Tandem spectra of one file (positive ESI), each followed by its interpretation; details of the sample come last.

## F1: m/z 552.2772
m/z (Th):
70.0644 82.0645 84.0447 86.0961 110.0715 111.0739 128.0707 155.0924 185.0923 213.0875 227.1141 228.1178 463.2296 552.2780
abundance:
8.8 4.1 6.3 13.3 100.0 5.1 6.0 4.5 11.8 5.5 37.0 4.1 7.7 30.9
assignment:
[C4H8N+] [C5H8N+] [C4H6NO+] [C5H12N+] [C5H8N3+] - [C6H10NO2+] [C6H11N4O+] [C8H13N2O3+] [C9H13N2O4+] [C9H15N4O3+] - [C21H31N6O6+ loss of C3H7NO2] [precursor]
Best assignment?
Best ion formula, uncertain: C24H38N7O8+. Class: Polypeptides. This scan alone may not settle the call. Estimated probability 0.81. Elutes at 6.5 min.

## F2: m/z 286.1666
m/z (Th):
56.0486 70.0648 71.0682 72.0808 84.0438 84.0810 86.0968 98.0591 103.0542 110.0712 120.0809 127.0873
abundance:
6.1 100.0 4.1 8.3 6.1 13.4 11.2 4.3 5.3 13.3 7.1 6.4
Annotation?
Tentative formulas, best first: C15H20N5O+ (score 0.61, explains 79%). Top candidate: [M+H]+ of C15H19N5O. Assuming C15H20N5O+: peaks explained: 127.0873 C6H11N2O+, 120.0809 C8H10N+, 110.0712 C5H8N3+, 103.0542 C8H7+, 86.0968 C5H12N+, 84.0810 C5H10N+, 84.0438 C4H6NO+, 72.0808 C4H10N+, 70.0648 C4H8N+, 56.0486 C3H6N+. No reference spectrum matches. Elutes at 6.5 min.

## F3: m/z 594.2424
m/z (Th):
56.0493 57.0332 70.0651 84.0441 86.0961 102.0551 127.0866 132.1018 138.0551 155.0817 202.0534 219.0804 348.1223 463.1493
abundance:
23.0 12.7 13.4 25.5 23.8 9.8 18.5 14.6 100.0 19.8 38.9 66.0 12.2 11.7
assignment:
[C3H6N+] [C3H5O+] [C4H8N+] [C4H6NO+] [C5H12N+] [C4H8NO2+] [C6H11N2O+] [C6H14NO2+] [C7H8NO2+] [C7H11N2O2+] [C8H12NO3S+] - [C13H22N3O6S+] [C17H27N4O9S+]
What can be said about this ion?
C23H40N5O11S+; most likely C23H39N5O11S as [M+H]+. No structure assigned. This scan alone may not settle the call. Estimated probability 0.89. Elutes at 6.5 min.

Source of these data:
Organism or sample type: Pseudomonas aeruginosa
MS platform: timsTOF Pro
Study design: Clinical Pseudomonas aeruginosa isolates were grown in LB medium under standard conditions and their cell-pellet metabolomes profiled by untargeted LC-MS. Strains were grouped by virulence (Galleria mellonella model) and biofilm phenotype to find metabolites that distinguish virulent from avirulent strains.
Run details: time: grown to OD600 about 2; extract: methanol; strain: isolate F2059; medium: LB medium; material: bacterial cell pellet; method: reversed-phase C18 LC-MS, ESI positive, timsTOF Pro
Dataset: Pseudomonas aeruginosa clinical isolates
